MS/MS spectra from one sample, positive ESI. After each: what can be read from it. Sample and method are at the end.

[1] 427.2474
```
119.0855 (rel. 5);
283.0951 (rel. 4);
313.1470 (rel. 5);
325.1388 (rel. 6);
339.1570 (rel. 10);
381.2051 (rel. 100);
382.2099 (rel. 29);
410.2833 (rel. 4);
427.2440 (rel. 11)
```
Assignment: Best ion formula, uncertain: C26H35O5+. This scan alone may not settle the call. RT = 10.3 min

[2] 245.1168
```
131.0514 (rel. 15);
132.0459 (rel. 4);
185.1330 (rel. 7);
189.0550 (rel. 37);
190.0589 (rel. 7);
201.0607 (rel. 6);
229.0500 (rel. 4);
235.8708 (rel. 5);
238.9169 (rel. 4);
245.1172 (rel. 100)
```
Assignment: Tentatively Osthole, COc1ccc2ccc(=O)oc2c1CC=C(C)C or a related isomer (C15H16O3, [M+H]+). RT = 10.3 min

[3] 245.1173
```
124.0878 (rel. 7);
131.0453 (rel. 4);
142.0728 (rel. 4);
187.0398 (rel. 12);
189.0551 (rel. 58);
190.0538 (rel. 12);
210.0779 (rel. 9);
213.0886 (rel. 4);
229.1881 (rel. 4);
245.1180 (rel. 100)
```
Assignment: Tentatively Osthole, COc1ccc2ccc(=O)oc2c1CC=C(C)C or a related isomer (C15H16O3, [M+H]+). Class: Coumarins and derivatives. Confidence 0.55. RT = 10.3 min.
Annotated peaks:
187.0398 C11H7O3+ loss of C4H10
189.0551 C11H9O3+ loss of C4H8
245.1180 C15H17O3+ precursor
Structure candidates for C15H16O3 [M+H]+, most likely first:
0.34 Osthole, COc1ccc2ccc(=O)oc2c1CC=C(C)C
0.06 2-methoxy-8-(3-methylbut-2-enyl)chromen-4-one, COc1cc(=O)c2cccc(CC=C(C)C)c2o1
0.60 none of these

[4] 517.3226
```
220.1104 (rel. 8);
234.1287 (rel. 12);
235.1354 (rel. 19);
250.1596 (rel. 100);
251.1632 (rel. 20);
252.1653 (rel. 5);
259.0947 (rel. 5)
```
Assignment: Ion C36H41N2O+, likely [M+H]+ of C36H40N2O; structure open. Confidence 0.75. RT = 10.4 min.
Annotated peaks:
234.1287 C17H16N+
235.1354 C17H17N+•
250.1596 C18H20N+

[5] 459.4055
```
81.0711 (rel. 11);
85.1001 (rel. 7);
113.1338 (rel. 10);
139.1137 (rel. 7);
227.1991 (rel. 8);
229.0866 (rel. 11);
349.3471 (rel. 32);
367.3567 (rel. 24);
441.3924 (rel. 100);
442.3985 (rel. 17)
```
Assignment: Best ion formula, uncertain: C27H55O5+. This scan alone may not settle the call. RT = 10.4 min

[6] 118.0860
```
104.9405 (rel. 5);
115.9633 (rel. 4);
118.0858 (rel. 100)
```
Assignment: Best ion formula, uncertain: C5H12NO2+. This scan alone may not settle the call. RT = 10.4 min

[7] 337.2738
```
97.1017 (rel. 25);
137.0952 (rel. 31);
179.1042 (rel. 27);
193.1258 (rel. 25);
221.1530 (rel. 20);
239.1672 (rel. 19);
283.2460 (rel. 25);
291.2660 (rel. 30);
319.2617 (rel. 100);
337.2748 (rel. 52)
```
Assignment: Ion formula C21H37O3+; adduct and structure open. RT = 10.4 min

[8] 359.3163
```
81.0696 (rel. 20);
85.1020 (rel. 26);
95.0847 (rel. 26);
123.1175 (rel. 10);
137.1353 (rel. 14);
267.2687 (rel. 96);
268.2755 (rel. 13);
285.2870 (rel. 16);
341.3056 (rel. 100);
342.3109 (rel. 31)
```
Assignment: Likely the lipid MG 18:0 (C21H42O4, [M+H]+). Confidence 0.74. RT = 10.4 min.
Annotated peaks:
81.0696 C6H9+
85.1020 C6H13+
95.0847 C7H11+
123.1175 C9H15+
267.2687 C18H35O+ loss of C3H8O3
341.3056 C21H41O3+ loss of H2O

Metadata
Organism or sample type: Citrus sinensis
Mass spectrometer: maXis 4G
Preparation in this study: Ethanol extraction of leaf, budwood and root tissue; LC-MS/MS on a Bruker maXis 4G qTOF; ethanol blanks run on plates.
Strain: Valencia scion
Setting: orchard grove
Material: Roots
Health: Sick
Genotype: rootstock Swingle
Disease rating: 4
Extract: ethanol
Study: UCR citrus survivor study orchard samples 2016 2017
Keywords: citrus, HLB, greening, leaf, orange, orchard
